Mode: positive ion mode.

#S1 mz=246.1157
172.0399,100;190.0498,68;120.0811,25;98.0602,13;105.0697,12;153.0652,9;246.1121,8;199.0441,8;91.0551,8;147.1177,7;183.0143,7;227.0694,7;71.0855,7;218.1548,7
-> Precursor loses C4H8 to 190.0498. Fragments with one fitting formula: 98.0602 C5H8NO+, 71.0855 C5H11+. Formula candidates: C14H16NO3+, score 0.49. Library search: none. Observed at 2159 s.

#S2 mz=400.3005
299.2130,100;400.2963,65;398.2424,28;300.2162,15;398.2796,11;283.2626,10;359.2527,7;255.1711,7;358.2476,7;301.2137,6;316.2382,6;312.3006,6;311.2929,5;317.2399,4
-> Formula candidates: C24H38N3O2+, score 0.44. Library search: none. Observed at 2159 s.

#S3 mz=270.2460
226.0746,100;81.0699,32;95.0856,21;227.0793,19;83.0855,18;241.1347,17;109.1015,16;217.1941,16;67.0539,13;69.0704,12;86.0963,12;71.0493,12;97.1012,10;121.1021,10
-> Tentative composition C16H32NO2+. Observed at 2163 s.
Annotated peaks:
  67.0539 C5H7+
  69.0704 C5H9+
  71.0493 C4H7O+ loss of C12H25NO
  81.0699 C6H9+ loss of C10H23NO2
  83.0855 C6H11+ loss of C10H21NO2
  86.0963 C5H12N+ loss of C11H20O2
  95.0856 C7H11+ loss of C9H21NO2
  97.1012 C7H13+ loss of C9H19NO2
  109.1015 C8H13+ loss of C8H19NO2
  121.1021 C9H13+ loss of C7H19NO2

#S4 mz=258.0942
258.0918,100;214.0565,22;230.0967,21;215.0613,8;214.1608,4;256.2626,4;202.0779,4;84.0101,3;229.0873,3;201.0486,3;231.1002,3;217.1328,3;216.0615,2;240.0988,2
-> Precursor loses CO to 230.0967. No formula scored well. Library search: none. Observed at 2164 s.

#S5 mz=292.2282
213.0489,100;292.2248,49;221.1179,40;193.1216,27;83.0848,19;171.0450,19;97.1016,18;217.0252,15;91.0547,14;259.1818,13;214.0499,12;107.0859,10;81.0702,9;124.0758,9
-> The ion is C16H31NNaO2+. Another ion of the same compound would help confirm this. Observed at 2164 s.

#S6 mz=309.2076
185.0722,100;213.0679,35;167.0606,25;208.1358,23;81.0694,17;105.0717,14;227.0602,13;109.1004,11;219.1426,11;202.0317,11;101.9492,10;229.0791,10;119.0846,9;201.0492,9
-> Fragments with one fitting formula: 81.0694 C6H9+. No formula scored well. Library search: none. Observed at 2168 s.

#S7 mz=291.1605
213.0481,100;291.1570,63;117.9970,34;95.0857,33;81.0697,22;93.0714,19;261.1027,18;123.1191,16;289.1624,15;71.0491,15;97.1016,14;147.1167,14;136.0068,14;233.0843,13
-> Fragments with one fitting formula: 147.1167 C11H15+, 97.1016 C7H13+, 95.0857 C7H11+, 81.0697 C6H9+, 71.0491 C4H7O+. No formula scored well. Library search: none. Observed at 2171 s.

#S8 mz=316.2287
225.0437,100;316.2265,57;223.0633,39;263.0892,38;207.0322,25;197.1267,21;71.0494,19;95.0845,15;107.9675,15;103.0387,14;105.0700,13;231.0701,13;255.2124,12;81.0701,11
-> Fragments with one fitting formula: 105.0700 C8H9+, 103.0387 C4H7O3+, 81.0701 C6H9+, 71.0494 C4H7O+. No formula scored well. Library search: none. Observed at 2171 s.

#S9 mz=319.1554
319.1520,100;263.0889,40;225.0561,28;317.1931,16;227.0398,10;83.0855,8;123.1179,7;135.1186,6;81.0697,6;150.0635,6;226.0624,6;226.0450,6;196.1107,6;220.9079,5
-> Precursor loses C4H8 to 263.0889. Fragments with one fitting formula: 83.0855 C6H11+, 81.0697 C6H9+. No formula scored well. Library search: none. Observed at 2172 s.

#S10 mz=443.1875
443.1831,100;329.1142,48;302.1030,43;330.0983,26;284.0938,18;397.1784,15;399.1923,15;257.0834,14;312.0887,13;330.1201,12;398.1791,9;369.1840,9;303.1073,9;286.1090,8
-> Precursor loses CH2O2 to 397.1784, C2H2O3 to 369.1840. No formula scored well. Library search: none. Observed at 2174 s.

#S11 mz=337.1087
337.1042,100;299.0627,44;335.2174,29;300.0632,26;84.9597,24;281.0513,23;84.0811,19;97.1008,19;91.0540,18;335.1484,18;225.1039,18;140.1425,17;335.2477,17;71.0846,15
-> Fragments with one fitting formula: 97.1008 C7H13+, 91.0540 C7H7+, 84.0811 C5H10N+. No formula scored well. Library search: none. Observed at 2175 s.

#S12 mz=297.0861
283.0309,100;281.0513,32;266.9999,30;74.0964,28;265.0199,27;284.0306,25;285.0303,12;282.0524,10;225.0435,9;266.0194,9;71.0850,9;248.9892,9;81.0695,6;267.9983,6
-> Fragments with one fitting formula: 81.0695 C6H9+, 74.0964 C4H12N+, 71.0850 C5H11+. No formula scored well. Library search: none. Observed at 2179 s.

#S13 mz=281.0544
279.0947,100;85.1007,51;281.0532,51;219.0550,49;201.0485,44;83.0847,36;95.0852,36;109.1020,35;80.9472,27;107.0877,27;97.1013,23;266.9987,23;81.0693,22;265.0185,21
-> No formula scored well. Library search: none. Observed at 2180 s.

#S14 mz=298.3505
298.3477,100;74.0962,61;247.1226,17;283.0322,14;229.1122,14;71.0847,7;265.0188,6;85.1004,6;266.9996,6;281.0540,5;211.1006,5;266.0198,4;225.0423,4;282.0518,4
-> Tentative composition C20H44N+. Class: Organonitrogen compounds. Observed at 2185 s.
Annotated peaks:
  71.0847 C5H11+
  74.0962 C4H12N+
  85.1004 C6H13+
  298.3477 C20H44N+ (precursor)

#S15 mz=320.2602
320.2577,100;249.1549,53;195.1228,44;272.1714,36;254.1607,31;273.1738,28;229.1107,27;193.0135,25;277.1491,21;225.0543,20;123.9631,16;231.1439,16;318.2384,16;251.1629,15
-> No formula scored well. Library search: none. Observed at 2186 s.

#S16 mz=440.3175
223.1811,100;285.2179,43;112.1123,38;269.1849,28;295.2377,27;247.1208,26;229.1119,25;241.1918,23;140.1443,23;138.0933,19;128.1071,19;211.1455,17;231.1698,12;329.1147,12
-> Fragments with one fitting formula: 128.1071 C7H14NO+, 112.1123 C7H14N+. No formula scored well. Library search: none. Observed at 2188 s.

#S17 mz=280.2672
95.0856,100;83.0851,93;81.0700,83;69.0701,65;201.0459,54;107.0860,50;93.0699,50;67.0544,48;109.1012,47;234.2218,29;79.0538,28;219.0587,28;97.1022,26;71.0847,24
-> Precursor loses C2H6O to 234.2218. Fragments with one fitting formula: 79.0538 C6H7+, 69.0701 C5H9+, 67.0544 C5H7+. Formula candidates: C18H34NO+, score 0.38. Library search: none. Observed at 2189 s.

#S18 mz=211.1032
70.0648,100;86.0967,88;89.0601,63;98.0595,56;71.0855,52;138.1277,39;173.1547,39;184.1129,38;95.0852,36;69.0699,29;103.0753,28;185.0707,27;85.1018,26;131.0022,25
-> Fragments with one fitting formula: 138.1277 C9H16N+, 70.0648 C4H8N+. No formula scored well. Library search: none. Observed at 2190 s.

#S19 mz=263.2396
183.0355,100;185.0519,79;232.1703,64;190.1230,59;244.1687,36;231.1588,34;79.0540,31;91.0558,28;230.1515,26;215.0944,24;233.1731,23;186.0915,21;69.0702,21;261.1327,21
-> Tentative composition C18H31O+. Observed at 2191 s.

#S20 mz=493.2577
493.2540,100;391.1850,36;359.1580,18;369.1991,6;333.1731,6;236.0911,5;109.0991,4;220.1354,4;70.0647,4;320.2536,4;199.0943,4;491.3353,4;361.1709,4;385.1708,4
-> Fragments with one fitting formula: 70.0647 C4H8N+. No formula scored well. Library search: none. Observed at 2193 s.

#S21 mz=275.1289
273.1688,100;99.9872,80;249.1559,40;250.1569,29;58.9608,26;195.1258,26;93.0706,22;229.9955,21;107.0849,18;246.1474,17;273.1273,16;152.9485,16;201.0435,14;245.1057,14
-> Fragments with one fitting formula: 93.0706 C7H9+. No formula scored well. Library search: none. Observed at 2194 s.

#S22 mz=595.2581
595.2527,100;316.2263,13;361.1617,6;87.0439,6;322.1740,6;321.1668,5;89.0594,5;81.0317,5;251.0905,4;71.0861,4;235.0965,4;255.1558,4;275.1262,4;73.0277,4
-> Fragments with one fitting formula: 89.0594 C4H9O2+, 87.0439 C4H7O2+, 71.0861 C5H11+. No formula scored well. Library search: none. Observed at 2194 s.

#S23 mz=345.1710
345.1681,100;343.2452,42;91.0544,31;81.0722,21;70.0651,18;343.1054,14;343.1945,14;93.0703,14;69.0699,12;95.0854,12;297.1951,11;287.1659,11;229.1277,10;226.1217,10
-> Fragments with one fitting formula: 95.0854 C7H11+, 93.0703 C7H9+, 91.0544 C7H7+, 70.0651 C4H8N+, 69.0699 C5H9+. No formula scored well. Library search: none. Observed at 2196 s.

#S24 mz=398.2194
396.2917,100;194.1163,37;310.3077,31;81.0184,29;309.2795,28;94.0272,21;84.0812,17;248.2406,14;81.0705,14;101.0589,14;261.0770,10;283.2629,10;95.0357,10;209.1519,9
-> Fragments with one fitting formula: 95.0357 C3H3N4+, 84.0812 C5H10N+, 81.0705 C6H9+. No formula scored well. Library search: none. Observed at 2199 s.

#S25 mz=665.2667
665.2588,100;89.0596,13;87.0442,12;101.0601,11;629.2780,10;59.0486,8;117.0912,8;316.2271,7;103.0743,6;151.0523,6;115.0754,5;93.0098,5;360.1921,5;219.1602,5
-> Fragments with one fitting formula: 117.0912 C6H13O2+, 115.0754 C6H11O2+, 101.0601 C5H9O2+, 89.0596 C4H9O2+, 87.0442 C4H7O2+, 59.0486 C3H7O+. No formula scored well. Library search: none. Observed at 2201 s.

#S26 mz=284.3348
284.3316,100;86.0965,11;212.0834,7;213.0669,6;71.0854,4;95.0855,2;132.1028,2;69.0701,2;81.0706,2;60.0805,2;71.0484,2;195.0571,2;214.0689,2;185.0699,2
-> Fragments with one fitting formula: 71.0854 C5H11+, 69.0701 C5H9+, 60.0805 C3H10N+. No formula scored well. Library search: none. Observed at 2201 s.

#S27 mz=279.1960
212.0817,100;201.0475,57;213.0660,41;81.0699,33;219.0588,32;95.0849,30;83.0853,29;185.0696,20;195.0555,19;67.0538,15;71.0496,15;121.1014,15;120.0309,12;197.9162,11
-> Fragments with one fitting formula: 121.1014 C9H13+, 83.0853 C6H11+, 81.0699 C6H9+, 71.0496 C4H7O+, 67.0538 C5H7+. No formula scored well. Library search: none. Observed at 2202 s.

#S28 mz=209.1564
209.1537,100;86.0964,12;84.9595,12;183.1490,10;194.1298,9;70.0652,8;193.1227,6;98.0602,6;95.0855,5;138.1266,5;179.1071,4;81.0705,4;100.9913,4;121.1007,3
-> No formula scored well. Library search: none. Observed at 2204 s.

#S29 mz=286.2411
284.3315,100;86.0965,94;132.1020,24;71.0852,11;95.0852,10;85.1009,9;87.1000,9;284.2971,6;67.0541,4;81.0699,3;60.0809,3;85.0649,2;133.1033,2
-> The ion is C16H32NO3+. Class: Carboxylic acids and derivatives. Observed at 2205 s.
Annotated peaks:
  67.0541 C5H7+
  71.0852 C5H11+
  85.1009 C6H13+
  86.0965 C5H12N+
  95.0852 C7H11+ loss of C9H21NO3
  132.1020 C6H14NO2+ loss of C10H18O

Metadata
Acquired on: maXis
Preparation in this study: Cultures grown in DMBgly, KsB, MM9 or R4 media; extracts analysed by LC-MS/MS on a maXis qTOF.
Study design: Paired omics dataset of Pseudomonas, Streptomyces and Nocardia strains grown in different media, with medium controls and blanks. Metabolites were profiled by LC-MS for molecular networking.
Sample metadata: run type: medium control; medium: MM9
Title: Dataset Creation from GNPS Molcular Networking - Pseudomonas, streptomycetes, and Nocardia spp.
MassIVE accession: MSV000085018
